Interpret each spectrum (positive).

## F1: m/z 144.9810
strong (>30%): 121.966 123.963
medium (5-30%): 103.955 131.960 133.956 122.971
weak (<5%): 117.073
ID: Likely inorganic or metal-containing ion. Confidence 0.80. RT 700 s.

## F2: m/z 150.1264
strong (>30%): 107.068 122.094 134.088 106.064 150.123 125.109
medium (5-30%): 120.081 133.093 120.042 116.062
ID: Ion formula C10H16N+; adduct and structure open. This scan alone may not settle the call. Much of the strong signal is not assigned to this ion. RT 713 s.

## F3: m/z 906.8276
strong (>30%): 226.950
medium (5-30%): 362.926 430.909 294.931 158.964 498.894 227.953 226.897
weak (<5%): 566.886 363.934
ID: Reads as salt cluster ion (C13H13O26Na14+). Confidence 0.90. RT 721 s.

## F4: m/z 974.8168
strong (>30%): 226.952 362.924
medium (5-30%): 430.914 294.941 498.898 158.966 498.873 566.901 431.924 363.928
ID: Best ion formula, uncertain: C63H108NO6+. This scan alone may not settle the call. Much of the strong signal is not assigned to this ion. RT 710 s.

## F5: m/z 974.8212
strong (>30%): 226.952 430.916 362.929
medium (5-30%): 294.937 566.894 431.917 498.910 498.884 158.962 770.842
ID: Reads as salt cluster ion (C14H10O24F6Na13+). This scan alone may not settle the call. Confidence 0.86. RT 708 s.

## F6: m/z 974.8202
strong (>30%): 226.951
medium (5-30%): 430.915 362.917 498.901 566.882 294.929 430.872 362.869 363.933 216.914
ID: Best ion formula, uncertain: C63H108NO6+. This scan alone may not settle the call. Much of the strong signal is not assigned to this ion. RT 717 s.

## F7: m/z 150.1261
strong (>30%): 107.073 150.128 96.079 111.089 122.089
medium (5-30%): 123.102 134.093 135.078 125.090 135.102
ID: Ion formula C10H16N+; adduct and structure open. This scan alone may not settle the call. Much of the strong signal is not assigned to this ion. RT 715 s.

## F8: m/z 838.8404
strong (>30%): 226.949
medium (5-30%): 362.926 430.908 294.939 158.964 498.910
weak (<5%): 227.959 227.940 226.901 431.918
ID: Reads as salt cluster ion (C12H8O20F6Na11+). Confidence 0.89. RT 714 s.

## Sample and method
Source given for the study: animalia
Mass spectrometer: maXis
Preparation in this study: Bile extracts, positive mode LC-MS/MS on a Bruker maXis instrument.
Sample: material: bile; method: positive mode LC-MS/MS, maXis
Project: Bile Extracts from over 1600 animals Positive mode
Tags: Bile Acids, Animals, Bile Salts
